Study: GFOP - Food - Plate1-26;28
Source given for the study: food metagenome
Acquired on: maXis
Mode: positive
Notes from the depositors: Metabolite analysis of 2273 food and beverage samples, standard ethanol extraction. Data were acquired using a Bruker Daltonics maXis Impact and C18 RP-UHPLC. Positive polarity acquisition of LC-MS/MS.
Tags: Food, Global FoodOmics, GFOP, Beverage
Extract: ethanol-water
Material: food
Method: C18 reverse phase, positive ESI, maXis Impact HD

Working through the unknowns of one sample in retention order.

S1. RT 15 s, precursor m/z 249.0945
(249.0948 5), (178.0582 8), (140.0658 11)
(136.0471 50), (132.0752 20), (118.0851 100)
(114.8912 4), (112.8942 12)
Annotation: Likely Carnosine, NCCC(=O)NC(Cc1cnc[nH]1)C(=O)O (C9H14N4O3, [M+Na]+). Likely class: Peptidomimetics. Another ion of the same compound would help confirm this.
Fragment ions: 249.0948 = C9H14N4NaO3+ precursor | 136.0471 = C4H7N3NaO+ loss of C5H7NO2 | 132.0752 = C4H10N3O2+ loss of C5H4NNaO | 118.0851 = C5H12NO2+ loss of C4H2N3NaO

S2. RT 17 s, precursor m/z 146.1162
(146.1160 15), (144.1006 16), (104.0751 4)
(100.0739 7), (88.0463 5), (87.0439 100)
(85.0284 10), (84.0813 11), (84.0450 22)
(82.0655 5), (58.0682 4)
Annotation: Best ion formula, uncertain: C7H16NO2+. This scan alone may not settle the call.
Fragment ions: 146.1160 = C7H16NO2+ precursor | 100.0739 = C5H10NO+ loss of C2H6O | 87.0439 = C4H7O2+ loss of C3H9N | 84.0813 = C5H10N+ loss of C2H6O2 | 84.0450 = C4H6NO+ loss of C3H10O | 82.0655 = C5H8N+ loss of C2H8O2

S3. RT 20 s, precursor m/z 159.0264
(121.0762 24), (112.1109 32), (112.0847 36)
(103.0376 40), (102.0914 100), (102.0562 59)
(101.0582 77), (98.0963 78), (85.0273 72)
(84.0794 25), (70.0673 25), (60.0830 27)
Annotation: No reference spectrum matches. No confident formula. Mass differences fit C2H2O3 to 85.0273. Low-mass fragments fit 103.0376 C4H7O3+.

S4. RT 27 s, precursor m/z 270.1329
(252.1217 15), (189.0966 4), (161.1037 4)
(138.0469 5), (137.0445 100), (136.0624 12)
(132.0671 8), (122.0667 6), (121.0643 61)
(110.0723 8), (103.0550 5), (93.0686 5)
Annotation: Likely formula C13H19NO5 ([M+H]+, ion C13H20NO5+). Likely class: Phenols. This scan alone may not settle the call.
Fragment ions: 252.1217 = C13H18NO4+ loss of H2O | 137.0445 = C4H9O5+ loss of C9H11N | 121.0643 = C8H9O+ loss of C5H11NO4 | 103.0550 = C8H7+ loss of C5H13NO5 | 93.0686 = C7H9+ loss of C6H11NO5

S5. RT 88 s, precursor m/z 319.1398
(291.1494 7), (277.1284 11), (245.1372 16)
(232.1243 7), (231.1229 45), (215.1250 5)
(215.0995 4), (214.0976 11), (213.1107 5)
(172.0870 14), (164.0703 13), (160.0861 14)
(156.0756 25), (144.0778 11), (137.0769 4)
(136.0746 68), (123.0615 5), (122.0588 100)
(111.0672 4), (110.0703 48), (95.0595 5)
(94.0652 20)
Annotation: Best ion formula, uncertain: C15H19N4O4+. Likely class: Carboxylic acids and derivatives.
Fragment ions: 277.1284 = C13H17N4O3+ loss of C2H2O | 245.1372 = C13H17N4O+ loss of C2H2O3 | 231.1229 = C12H15N4O+ loss of C3H4O3 | 172.0870 = C10H10N3+ loss of C5H9NO4 | 164.0703 = C9H10NO2+ loss of C6H9N3O2 | 160.0861 = C9H10N3+ loss of C6H9NO4 | 156.0756 = C6H10N3O2+ loss of C9H9NO2 | 136.0746 = C8H10NO+ loss of C7H9N3O3 | 122.0588 = C7H8NO+ loss of C8H11N3O3 | 110.0703 = C5H8N3+ | 95.0595 = C5H7N2+ | 94.0652 = C6H8N+

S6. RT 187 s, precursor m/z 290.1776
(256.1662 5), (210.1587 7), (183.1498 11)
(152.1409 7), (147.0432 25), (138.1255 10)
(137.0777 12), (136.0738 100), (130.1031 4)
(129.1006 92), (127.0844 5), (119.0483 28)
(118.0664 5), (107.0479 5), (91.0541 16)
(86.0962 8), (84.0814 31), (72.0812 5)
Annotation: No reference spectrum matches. No confident formula. Low-mass fragments fit 91.0541 C7H7+, 86.0962 C5H12N+, 84.0814 C5H10N+, 72.0812 C4H10N+. Often a marker: 91.0541 (benzyl or tropylium), 84.0814 (lysine or pipecolate immonium); isomers are possible.

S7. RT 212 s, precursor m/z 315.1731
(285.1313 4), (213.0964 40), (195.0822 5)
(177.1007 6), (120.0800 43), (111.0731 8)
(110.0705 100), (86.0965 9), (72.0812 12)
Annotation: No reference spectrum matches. No confident formula. Low-mass fragments fit 86.0965 C5H12N+, 72.0812 C4H10N+.

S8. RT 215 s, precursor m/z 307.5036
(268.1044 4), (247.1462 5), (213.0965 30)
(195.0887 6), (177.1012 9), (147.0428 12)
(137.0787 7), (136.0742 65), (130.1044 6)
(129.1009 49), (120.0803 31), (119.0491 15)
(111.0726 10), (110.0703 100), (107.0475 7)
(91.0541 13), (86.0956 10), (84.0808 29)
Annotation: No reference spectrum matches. No confident formula. Low-mass fragments fit 86.0956 C5H12N+, 84.0808 C5H10N+. Often a marker: 84.0808 (lysine or pipecolate immonium); isomers are possible.

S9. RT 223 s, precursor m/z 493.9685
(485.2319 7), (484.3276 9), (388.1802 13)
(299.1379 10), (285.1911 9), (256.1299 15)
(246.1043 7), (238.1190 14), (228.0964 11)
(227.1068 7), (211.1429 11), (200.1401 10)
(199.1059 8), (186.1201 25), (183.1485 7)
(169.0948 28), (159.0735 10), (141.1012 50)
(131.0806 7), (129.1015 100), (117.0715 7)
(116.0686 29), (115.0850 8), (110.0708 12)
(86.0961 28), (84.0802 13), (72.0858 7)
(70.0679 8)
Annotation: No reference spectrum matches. No confident formula. Low-mass fragments fit 116.0686 C5H10NO2+, 115.0850 C5H11N2O+, 86.0961 C5H12N+, 84.0802 C5H10N+. Often a marker: 86.0961 (leucine or isoleucine immonium); isomers are possible.

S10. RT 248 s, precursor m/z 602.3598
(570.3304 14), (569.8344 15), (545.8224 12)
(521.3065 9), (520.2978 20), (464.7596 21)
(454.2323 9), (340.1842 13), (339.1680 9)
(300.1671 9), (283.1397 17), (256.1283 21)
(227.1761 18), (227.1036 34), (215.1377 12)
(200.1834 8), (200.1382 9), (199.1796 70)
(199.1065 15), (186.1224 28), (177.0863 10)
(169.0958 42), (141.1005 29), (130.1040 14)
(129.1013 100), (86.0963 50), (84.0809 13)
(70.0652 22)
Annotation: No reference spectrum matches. No confident formula. Mass differences fit CH4O to 570.3304. Low-mass fragments fit 86.0963 C5H12N+, 84.0809 C5H10N+, 70.0652 C4H8N+. Often a marker: 86.0963 (leucine or isoleucine immonium), 70.0652 (proline immonium); isomers are possible.

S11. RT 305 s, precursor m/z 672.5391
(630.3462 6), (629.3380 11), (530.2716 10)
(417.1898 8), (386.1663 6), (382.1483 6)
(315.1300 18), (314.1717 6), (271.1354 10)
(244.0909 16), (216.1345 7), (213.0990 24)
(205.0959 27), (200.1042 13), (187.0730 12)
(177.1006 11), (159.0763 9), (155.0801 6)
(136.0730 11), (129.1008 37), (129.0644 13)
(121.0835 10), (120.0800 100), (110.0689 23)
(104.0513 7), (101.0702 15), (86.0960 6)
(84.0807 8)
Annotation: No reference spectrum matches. No confident formula. Low-mass fragments fit 101.0702 C4H9N2O+, 86.0960 C5H12N+, 84.0807 C5H10N+.

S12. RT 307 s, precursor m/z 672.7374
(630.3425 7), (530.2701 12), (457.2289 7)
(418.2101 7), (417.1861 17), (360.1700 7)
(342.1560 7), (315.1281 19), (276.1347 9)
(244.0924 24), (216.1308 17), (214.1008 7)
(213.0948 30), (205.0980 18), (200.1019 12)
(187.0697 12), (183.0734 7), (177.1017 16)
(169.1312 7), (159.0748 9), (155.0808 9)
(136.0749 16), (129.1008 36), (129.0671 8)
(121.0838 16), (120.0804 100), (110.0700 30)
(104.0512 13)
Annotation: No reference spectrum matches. No confident formula.

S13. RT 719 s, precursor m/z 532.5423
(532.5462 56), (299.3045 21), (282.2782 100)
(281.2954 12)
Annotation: Best ion formula, uncertain: C34H71NNaO+. Another ion of the same compound would help confirm this.

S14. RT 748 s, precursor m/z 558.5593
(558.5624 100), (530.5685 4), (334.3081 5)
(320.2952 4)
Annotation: Best ion formula, uncertain: C38H72NO+.
Fragment ions: 558.5624 = C38H72NO+ precursor | 530.5685 = C37H72N+ loss of CO | 334.3081 = C22H40NO+ | 320.2952 = C21H38NO+

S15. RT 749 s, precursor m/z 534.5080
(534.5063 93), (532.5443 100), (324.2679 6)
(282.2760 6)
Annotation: Likely inorganic or metal-containing ion.

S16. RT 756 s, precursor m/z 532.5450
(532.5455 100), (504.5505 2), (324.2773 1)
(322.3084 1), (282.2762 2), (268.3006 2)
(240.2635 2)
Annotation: Tentatively N-[(E)-octadec-9-enyl]octadec-9-enamide, CCCCCCCCC=CCCCCCCCCNC(=O)CCCCCCCC=CCCCCCCCC or a related isomer (C36H69NO, [M+H]+).
Fragment ions: 532.5455 = C36H70NO+ precursor | 504.5505 = C35H70N+ loss of CO | 322.3084 = C21H40NO+ | 282.2762 = C18H36NO+ | 268.3006 = C18H38N+
Candidates for C36H69NO [M+H]+, with the chance of each: N-[(E)-octadec-9-enyl]octadec-9-enamide, CCCCCCCCC=CCCCCCCCCNC(=O)CCCCCCCC=CCCCCCCCC (63%) | something else (37%)

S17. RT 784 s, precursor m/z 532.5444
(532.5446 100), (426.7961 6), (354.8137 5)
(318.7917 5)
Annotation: Best ion formula, uncertain: C34H71NNaO+. Another ion of the same compound would help confirm this.
